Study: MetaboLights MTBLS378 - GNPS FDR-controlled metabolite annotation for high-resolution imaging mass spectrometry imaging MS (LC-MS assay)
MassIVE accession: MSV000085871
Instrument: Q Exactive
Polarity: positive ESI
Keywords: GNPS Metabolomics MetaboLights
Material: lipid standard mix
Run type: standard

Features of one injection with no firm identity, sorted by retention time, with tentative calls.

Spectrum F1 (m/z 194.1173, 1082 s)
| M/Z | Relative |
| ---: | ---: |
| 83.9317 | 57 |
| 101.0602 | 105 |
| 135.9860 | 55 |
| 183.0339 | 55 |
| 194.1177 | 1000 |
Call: Tentative composition C11H16NO2+.

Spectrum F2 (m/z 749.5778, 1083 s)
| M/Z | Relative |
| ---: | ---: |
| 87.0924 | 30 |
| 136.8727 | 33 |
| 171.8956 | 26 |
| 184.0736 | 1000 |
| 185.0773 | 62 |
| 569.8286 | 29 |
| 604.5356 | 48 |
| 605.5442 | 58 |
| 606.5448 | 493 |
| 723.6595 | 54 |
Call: Ranked ion formulas (unconfirmed): C40H82N2O8P+ 0.12. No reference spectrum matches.

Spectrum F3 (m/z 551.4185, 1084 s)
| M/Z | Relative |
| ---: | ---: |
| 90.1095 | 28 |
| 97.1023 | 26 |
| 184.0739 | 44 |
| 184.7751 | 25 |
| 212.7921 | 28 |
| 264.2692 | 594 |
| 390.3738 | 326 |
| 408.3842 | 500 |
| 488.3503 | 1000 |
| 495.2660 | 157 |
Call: Tentative composition C28H60N2O6P+. Estimated probability 0.67.
Possible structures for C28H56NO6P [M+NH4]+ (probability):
- CCCCCCCCCCCCCC=CC(O)C(COP(=O)(O)OCC)NC(=O)CCCCCCC (in silico), p=0.09
- not listed, p=0.91
Peak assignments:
- 488.3503: C26H51NO5P+ (loss of C2H9NO)
- 408.3842: C26H50NO2+
- 390.3738: C26H48NO+
- 264.2692: C18H34N+

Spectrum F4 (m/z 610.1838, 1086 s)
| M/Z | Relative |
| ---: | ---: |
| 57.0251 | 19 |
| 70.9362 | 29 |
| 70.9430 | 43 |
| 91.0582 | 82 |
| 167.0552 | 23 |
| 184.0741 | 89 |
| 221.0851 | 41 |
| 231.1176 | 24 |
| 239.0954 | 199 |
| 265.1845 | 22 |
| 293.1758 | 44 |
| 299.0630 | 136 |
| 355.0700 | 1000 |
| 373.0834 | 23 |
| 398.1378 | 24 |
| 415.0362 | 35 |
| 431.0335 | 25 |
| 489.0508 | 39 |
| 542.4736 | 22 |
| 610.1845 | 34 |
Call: Reads as siloxane background ion. Estimated probability 0.95.

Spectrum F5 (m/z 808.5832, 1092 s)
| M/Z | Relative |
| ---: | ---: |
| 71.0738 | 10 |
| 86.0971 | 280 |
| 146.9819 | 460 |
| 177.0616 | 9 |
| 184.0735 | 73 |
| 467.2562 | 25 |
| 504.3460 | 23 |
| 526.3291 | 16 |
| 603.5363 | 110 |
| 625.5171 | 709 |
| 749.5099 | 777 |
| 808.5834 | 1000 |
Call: Ion C44H84NNaO8P+, likely [M+Na]+ of C44H84NO8P; structure open. Likely class: Glycerophospholipids. Estimated probability 0.71.
Peak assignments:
- 808.5834: C44H84NNaO8P+ precursor
- 749.5099: C41H75NaO8P+ (loss of C3H9N)
- 603.5363: C39H71O4+
- 146.9819: C2H5NaO4P+
- 86.0971: C5H12N+

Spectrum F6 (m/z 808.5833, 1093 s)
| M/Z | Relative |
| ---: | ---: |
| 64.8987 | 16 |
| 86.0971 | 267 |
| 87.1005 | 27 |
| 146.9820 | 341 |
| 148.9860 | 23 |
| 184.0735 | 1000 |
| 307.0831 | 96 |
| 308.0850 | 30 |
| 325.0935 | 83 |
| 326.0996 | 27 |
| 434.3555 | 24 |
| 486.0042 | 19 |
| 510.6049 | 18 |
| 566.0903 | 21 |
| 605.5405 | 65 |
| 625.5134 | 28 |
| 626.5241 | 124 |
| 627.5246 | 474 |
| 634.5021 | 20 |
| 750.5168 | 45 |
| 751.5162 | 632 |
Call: Tentative composition C44H84NNaO8P+. Likely class: Glycerophospholipids. Estimated probability 0.53.
Peak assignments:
- 751.5162: C40H75NNaO8P+•
- 626.5241: C35H74NNaO4P+
- 146.9820: C2H5NaO4P+
- 86.0971: C5H12N+

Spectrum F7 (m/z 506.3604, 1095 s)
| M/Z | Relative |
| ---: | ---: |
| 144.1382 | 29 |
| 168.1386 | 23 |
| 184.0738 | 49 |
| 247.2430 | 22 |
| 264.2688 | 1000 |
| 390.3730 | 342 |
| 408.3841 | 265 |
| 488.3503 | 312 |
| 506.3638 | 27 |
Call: Probably CerP 26:1;O2, C26H52NO6P, as [M+H]+. Estimated probability 0.79.
Peak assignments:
- 506.3638: C26H53NO6P+ precursor
- 488.3503: C26H51NO5P+ (loss of H2O)
- 408.3841: C26H50NO2+ (loss of H3PO4)
- 264.2688: C18H34N+

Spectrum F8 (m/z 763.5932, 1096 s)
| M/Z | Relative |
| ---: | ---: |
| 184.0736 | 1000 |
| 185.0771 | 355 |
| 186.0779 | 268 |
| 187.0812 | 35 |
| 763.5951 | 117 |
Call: Tentative composition C41H84N2O8P+. Estimated probability 0.68.

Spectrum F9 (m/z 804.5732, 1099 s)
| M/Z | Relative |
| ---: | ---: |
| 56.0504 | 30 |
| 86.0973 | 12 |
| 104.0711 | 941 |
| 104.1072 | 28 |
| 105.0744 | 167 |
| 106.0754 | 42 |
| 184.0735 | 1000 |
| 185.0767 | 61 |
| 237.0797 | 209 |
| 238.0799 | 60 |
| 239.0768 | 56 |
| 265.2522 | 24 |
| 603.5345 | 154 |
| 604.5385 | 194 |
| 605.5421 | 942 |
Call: Ion C43H83NO10P+, likely [M+H]+ of C43H82NO10P; structure open. Likely class: Glycerophospholipids. A better scan would help confirm this. Estimated probability 0.85.
Possible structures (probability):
- CCCCCCCCC=CCCCCCCCC(=O)OCC(COP(=O)(O)OCC(N)(CO)CO)OC(=O)CCCCCCCC=CCCCCCCCC as [M+H]+, p=0.30
- CCCCCCCCC=CCCCCCCCC(=O)OCC(COP(=O)(O)OCC(C)C(=O)O)OC(=O)CCCCCCCC=CCCCCCCCC as [M+NH4]+, p=0.04
- not listed, p=0.66
Peak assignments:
- 603.5345: C39H71O4+
- 237.0797: C15H11NO2+•
- 104.0711: C4H10NO2+

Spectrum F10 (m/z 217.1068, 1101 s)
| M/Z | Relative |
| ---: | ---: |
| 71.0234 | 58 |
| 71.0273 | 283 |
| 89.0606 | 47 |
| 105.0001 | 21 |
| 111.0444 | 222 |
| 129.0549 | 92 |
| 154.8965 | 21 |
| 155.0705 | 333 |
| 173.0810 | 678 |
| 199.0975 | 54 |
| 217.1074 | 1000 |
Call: [M+H]+ of C10H16O5; best candidate, uncertain: Lactone G (AA-DEG), O=C1CCCCC(=O)OCCOCCO1. A better scan would help confirm this. Estimated probability 0.57.
Possible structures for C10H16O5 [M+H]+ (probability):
- Lactone G (AA-DEG), O=C1CCCCC(=O)OCCOCCO1, p=0.57
- not listed, p=0.43
Peak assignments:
- 217.1074: C10H17O5+ precursor
- 199.0975: C10H15O4+ (loss of H2O)
- 173.0810: C8H13O4+ (loss of C2H4O)
- 155.0705: C8H11O3+ (loss of C2H6O2)
- 129.0549: C6H9O3+ (loss of C4H8O2)
- 111.0444: C6H7O2+
- 89.0606: C4H9O2+

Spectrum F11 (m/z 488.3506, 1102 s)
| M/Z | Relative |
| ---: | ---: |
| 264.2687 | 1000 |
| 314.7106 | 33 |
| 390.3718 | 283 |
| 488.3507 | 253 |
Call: Probably CerP 26:1;O2, C26H52NO6P, as [M+H-H2O]+. Estimated probability 0.78.
Peak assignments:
- 488.3507: C26H51NO5P+ precursor
- 264.2687: C18H34N+

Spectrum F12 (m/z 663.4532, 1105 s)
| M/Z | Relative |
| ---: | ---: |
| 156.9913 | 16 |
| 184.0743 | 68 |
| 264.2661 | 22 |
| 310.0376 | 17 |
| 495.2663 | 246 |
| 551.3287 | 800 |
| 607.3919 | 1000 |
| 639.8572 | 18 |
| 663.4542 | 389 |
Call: [M+H]+ of C42H63O4P, probably Tris(2,4-di-tert-butylphenyl)phosphate, CC(C)(C)c1ccc(OP(=O)(Oc2ccc(C(C)(C)C)cc2C(C)(C)C)Oc2ccc(C(C)(C)C)cc2C(C)(C)C)c(C(C)(C)C)c1. Likely class: Organic phosphoric acids and derivatives. Estimated probability 0.77.
Possible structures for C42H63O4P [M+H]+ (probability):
- Tris(2,4-di-tert-butylphenyl)phosphate, CC(C)(C)c1ccc(OP(=O)(Oc2ccc(C(C)(C)C)cc2C(C)(C)C)Oc2ccc(C(C)(C)C)cc2C(C)(C)C)c(C(C)(C)C)c1, p=0.77
- not listed, p=0.23
Peak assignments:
- 663.4542: C42H64O4P+ precursor
- 607.3919: C38H56O4P+ (loss of C4H8)
- 551.3287: C34H48O4P+
- 495.2663: C30H40O4P+

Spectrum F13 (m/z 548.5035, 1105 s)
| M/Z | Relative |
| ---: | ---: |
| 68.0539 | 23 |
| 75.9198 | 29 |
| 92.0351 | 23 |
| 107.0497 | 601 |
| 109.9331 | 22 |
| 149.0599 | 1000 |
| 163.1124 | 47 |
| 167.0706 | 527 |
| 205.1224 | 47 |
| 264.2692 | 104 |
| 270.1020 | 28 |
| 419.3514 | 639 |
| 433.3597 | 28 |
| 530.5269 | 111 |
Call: [M+NH4]+ of C35H62O3; probably Irganox 1076, CCCCCCCCCCCCCCCCCCOC(=O)CCc1cc(C(C)(C)C)c(O)c(C(C)(C)C)c1 or a near isomer. Likely class: Fatty Acyls. Estimated probability 0.72.
Possible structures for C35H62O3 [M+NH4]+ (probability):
- Irganox 1076, CCCCCCCCCCCCCCCCCCOC(=O)CCc1cc(C(C)(C)C)c(O)c(C(C)(C)C)c1, p=0.72
- octadecyl 3-(2,3-ditert-butyl-4-hydroxyphenyl)propanoate, CCCCCCCCCCCCCCCCCCOC(=O)CCc1ccc(O)c(C(C)(C)C)c1C(C)(C)C, p=0.05
- not listed, p=0.23
Peak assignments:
- 419.3514: C27H47O3+
- 264.2692: C18H34N+
- 205.1224: C13H17O2+
- 167.0706: C9H11O3+
- 163.1124: C11H15O+
- 149.0599: C9H9O2+
- 107.0497: C7H7O+

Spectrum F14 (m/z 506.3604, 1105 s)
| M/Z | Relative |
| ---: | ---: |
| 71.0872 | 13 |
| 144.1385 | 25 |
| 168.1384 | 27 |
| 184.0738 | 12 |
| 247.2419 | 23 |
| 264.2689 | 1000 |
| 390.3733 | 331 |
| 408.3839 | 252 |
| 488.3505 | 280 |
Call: Probably CerP 26:1;O2, C26H52NO6P, as [M+H]+. Estimated probability 0.79.
Peak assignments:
- 488.3505: C26H51NO5P+ (loss of H2O)
- 408.3839: C26H50NO2+ (loss of H3PO4)
- 264.2689: C18H34N+

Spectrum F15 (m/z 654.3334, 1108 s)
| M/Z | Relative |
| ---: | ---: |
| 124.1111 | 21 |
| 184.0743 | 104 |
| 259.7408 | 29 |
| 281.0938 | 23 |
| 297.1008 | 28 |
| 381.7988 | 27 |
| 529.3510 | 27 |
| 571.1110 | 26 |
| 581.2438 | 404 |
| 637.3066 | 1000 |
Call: [M+NH4]+ of C33H50O8P2; best candidate, uncertain: CC(C)(C)c1ccc(OP2(=O)OCC3(CO2)COP(=O)(Oc2ccc(C(C)(C)C)cc2C(C)(C)C)OC3)c(C(C)(C)C)c1. A better scan would help confirm this. Estimated probability 0.58.
Possible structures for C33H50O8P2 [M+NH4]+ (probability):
- CC(C)(C)c1ccc(OP2(=O)OCC3(CO2)COP(=O)(Oc2ccc(C(C)(C)C)cc2C(C)(C)C)OC3)c(C(C)(C)C)c1, p=0.58
- not listed, p=0.42
Peak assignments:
- 637.3066: C33H51O8P2+ (loss of NH3)
- 581.2438: C29H43O8P2+ (loss of C4H11N)

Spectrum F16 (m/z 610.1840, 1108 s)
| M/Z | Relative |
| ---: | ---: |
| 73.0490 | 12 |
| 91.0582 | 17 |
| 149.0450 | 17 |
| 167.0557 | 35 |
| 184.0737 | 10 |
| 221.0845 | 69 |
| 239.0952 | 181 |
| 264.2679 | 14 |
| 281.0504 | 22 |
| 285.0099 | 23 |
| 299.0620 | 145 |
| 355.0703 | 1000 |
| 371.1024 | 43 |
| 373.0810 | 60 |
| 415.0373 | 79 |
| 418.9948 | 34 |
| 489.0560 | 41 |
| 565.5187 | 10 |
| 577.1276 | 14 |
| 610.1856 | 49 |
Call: Reads as siloxane background ion. Estimated probability 0.95.

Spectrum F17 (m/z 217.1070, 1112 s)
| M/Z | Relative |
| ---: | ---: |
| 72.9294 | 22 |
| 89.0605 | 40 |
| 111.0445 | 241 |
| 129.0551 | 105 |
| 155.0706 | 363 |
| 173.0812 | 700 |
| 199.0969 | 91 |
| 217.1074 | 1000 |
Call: [M+H]+ of C10H16O5; best candidate, uncertain: Lactone G (AA-DEG), O=C1CCCCC(=O)OCCOCCO1. A better scan would help confirm this. Estimated probability 0.58.
Possible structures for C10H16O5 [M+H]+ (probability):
- Lactone G (AA-DEG), O=C1CCCCC(=O)OCCOCCO1, p=0.58
- not listed, p=0.42
Peak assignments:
- 217.1074: C10H17O5+ precursor
- 199.0969: C10H15O4+ (loss of H2O)
- 173.0812: C8H13O4+ (loss of C2H4O)
- 155.0706: C8H11O3+ (loss of C2H6O2)
- 129.0551: C6H9O3+ (loss of C4H8O2)
- 111.0445: C6H7O2+
- 89.0605: C4H9O2+

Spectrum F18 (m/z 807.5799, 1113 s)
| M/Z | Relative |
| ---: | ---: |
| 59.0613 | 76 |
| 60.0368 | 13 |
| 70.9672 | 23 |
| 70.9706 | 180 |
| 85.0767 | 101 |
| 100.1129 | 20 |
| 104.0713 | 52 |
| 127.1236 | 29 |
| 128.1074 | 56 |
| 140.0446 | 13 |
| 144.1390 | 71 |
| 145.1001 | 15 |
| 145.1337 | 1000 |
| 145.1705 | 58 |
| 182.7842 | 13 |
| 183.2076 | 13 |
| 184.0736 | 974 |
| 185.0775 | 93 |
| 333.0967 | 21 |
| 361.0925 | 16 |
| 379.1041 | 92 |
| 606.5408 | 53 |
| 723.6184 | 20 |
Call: Low-mass fragments fit 145.1705 C8H21N2+, 145.1337 C7H17N2O+, 144.1390 C8H18NO+, 128.1074 C7H14NO+, 104.0713 C4H10NO2+, 85.0767 C4H9N2+. No formula scored well. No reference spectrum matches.

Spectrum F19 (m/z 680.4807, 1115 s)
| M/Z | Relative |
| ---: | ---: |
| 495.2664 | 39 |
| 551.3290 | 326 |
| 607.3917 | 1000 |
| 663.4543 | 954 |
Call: [M+NH4]+ of C42H63O4P; probably Tris(2,4-di-tert-butylphenyl)phosphate, CC(C)(C)c1ccc(OP(=O)(Oc2ccc(C(C)(C)C)cc2C(C)(C)C)Oc2ccc(C(C)(C)C)cc2C(C)(C)C)c(C(C)(C)C)c1 or a near isomer. Likely class: Organic phosphoric acids and derivatives. Estimated probability 0.77.
Possible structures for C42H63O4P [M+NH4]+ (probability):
- Tris(2,4-di-tert-butylphenyl)phosphate, CC(C)(C)c1ccc(OP(=O)(Oc2ccc(C(C)(C)C)cc2C(C)(C)C)Oc2ccc(C(C)(C)C)cc2C(C)(C)C)c(C(C)(C)C)c1, p=0.40
- tris(3,5-ditert-butylphenyl) phosphate, CC(C)(C)c1cc(OP(=O)(Oc2cc(C(C)(C)C)cc(C(C)(C)C)c2)Oc2cc(C(C)(C)C)cc(C(C)(C)C)c2)cc(C(C)(C)C)c1, p=0.04
- not listed, p=0.56
Peak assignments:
- 663.4543: C42H64O4P+ (loss of NH3)
- 607.3917: C38H56O4P+ (loss of C4H11N)
- 551.3290: C34H48O4P+
